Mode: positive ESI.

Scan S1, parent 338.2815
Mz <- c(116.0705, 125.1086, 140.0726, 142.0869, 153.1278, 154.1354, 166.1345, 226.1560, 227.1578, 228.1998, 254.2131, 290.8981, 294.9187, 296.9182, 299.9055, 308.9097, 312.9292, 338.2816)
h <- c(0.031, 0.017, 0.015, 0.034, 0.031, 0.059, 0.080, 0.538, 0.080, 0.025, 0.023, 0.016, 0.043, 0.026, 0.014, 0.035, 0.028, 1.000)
ann <- c("C5H10NO2+", NA, NA, "C7H12NO2+", "C10H17O+", "C8H16N3+", "C9H16N3+", "C11H20N3O2+", NA, NA, "C15H28NO2+ loss of C4H8N2", NA, NA, NA, NA, NA, NA, "C19H36N3O2+ (precursor)")
Call: Ion formula probably C19H36N3O2+. Eluted at 5.0 min.

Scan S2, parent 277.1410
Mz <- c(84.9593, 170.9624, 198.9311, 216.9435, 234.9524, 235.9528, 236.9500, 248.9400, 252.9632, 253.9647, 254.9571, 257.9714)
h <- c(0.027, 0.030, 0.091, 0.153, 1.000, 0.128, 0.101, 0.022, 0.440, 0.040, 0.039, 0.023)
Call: Reads as inorganic or metal-containing ion. Eluted at 5.0 min.

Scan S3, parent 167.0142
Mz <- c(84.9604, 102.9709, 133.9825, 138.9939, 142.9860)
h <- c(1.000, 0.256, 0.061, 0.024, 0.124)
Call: Reads as inorganic or metal-containing ion. Eluted at 4.9 min.

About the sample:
Species: Mus musculus
Acquired on: impact
Preparation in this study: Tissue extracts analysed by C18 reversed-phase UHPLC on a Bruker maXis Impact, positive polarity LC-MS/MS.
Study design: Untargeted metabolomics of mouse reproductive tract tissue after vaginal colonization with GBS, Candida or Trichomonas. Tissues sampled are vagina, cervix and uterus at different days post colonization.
Material: vagina
Method: C18 RP-UHPLC positive maXis Impact
Treatment: Trichomonas colonization
